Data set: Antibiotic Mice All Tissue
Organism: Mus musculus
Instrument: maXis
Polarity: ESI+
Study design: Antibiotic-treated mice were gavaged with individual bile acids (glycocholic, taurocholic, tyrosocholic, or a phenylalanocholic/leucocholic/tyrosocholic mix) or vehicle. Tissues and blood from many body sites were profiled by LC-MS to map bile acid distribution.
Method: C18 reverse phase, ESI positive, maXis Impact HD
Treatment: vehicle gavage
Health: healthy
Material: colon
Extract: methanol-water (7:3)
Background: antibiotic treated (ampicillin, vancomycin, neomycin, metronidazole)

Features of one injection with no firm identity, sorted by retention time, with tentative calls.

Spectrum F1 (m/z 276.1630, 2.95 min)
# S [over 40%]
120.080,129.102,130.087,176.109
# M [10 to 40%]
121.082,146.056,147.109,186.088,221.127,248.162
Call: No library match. No formula scored well.

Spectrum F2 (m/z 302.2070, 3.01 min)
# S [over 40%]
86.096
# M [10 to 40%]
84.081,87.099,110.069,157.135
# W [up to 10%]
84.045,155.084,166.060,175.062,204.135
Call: Likely formula C14H27N3O4 ([M+H]+, ion C14H28N3O4+). Estimated probability 0.80.
Ranked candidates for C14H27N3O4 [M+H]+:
- Leu-Ala-Val, CC(C)CC(N)C(=O)NC(C)C(=O)NC(C(=O)O)C(C)C 0.37
- Ile-Ala-Val, CCC(C)C(N)C(=O)NC(C)C(=O)NC(C(=O)O)C(C)C 0.11
- Ala-Ile-Val, CCC(C)C(NC(=O)C(C)N)C(=O)NC(C(=O)O)C(C)C 0.07
- other 0.45
Peak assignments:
- m/z 166.060 C7H8N3O2+
- m/z 86.096 C5H12N+
- m/z 84.081 C5H10N+
- m/z 84.045 C4H6NO+

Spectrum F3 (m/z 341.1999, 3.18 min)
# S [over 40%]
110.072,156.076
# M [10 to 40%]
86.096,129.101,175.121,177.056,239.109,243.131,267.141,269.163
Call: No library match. No formula scored well. By mass alone: 156.076 C6H10N3O2+, 86.096 C5H12N+.

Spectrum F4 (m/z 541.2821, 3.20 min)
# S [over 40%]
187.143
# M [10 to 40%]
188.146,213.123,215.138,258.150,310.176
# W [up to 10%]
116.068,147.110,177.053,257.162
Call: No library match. No formula scored well.

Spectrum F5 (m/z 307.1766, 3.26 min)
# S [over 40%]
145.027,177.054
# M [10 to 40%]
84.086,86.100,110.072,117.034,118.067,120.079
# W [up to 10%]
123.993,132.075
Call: Ion formula probably C15H23N4O3+. Estimated probability 0.80.
Ranked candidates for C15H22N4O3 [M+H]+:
- Feruloyl agmatine, COc1cc(C=CC(=O)NCCCCNC(=N)N)ccc1O 0.15
- COc1cc(C=CC(=O)NC(N)=NCCCCN)ccc1O 0.04
- other 0.81
Peak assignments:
- m/z 177.054 C10H9O3+
- m/z 145.027 C9H5O2+
- m/z 117.034 C8H5O+
- m/z 110.072 C5H8N3+

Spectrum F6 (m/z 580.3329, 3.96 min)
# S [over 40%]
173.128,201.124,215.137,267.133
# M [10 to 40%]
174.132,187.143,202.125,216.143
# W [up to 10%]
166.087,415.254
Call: Ion formula probably C28H46N5O8+. This scan alone may not settle the call. Estimated probability 0.70.
Peak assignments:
- m/z 415.254 C19H35N4O6+
- m/z 267.133 C13H19N2O4+
- m/z 201.124 C9H17N2O3+
- m/z 173.128 C8H17N2O2+

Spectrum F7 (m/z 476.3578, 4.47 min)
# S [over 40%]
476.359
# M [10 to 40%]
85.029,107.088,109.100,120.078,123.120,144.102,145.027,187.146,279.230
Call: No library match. No formula scored well. By mass alone: 144.102 C7H14NO2+, 109.100 C8H13+.

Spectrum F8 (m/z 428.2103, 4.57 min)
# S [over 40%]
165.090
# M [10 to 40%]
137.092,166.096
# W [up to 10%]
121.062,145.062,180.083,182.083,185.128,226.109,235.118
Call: Ion formula probably C21H34NO6S+. Class: Benzopyrans. Estimated probability 0.79.
Peak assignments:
- m/z 180.083 C10H14NS+
- m/z 165.090 C10H13O2+

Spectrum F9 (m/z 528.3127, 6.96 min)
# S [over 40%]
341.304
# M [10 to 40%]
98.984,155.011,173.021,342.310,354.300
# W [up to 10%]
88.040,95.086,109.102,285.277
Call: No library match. No formula scored well. By mass alone: 95.086 C7H11+, 88.040 C3H6NO2+.

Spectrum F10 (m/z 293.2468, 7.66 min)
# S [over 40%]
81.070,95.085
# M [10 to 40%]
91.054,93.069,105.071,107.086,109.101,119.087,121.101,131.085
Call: A weak lead: FA 18:3 methyl ester, C19H32O2, [M+H]+. Estimated probability 0.51.
Peak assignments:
- m/z 131.085 C10H11+
- m/z 121.101 C9H13+
- m/z 109.101 C8H13+
- m/z 107.086 C8H11+
- m/z 105.071 C8H9+
- m/z 95.085 C7H11+
- m/z 93.069 C7H9+
- m/z 91.054 C7H7+
- m/z 81.070 C6H9+

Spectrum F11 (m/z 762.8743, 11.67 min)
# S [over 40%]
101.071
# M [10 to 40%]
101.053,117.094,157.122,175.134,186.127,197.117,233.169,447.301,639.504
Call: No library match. No formula scored well. By mass alone: 101.071 C4H9N2O+.

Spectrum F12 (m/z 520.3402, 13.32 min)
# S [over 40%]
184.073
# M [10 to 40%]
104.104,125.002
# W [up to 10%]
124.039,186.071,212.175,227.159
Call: Likely formula C26H50NO7P ([M+H]+, ion C26H51NO7P+). Class: Glycerophospholipids. Estimated probability 0.95.
Peak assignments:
- m/z 184.073 C5H15NO4P+
- m/z 124.039 C6H6NO2+
